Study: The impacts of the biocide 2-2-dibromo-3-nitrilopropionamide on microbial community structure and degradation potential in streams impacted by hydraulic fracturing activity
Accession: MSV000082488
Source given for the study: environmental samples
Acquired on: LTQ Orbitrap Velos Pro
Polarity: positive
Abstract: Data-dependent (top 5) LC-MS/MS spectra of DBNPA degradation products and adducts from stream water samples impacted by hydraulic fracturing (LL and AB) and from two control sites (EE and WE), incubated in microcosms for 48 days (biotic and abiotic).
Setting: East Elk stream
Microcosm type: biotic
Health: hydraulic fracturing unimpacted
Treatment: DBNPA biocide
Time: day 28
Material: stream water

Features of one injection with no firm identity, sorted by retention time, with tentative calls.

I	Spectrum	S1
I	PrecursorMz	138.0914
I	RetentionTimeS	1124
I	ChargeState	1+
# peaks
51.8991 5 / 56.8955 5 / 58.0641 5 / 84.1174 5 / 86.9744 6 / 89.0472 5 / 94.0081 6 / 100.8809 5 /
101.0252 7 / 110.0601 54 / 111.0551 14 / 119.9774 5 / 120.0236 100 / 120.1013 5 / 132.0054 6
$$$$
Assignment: Tentative composition C8H12NO+. Some main peaks are unassigned, so the spectrum may be mixed.

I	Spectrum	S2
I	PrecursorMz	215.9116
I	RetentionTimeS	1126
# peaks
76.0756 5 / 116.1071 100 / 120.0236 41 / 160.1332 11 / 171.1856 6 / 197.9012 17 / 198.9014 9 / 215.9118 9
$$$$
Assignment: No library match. No formula scored well. Losses from the precursor: H2O to 197.9012.

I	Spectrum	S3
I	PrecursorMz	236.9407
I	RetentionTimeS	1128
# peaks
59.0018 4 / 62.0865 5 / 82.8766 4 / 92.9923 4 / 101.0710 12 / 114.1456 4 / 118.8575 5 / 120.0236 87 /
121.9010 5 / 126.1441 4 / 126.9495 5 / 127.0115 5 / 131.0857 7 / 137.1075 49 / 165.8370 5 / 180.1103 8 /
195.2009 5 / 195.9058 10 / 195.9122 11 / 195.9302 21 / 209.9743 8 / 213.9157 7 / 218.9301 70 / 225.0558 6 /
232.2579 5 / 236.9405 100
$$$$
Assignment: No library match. No formula scored well. Losses from the precursor: H2O to 218.9301.
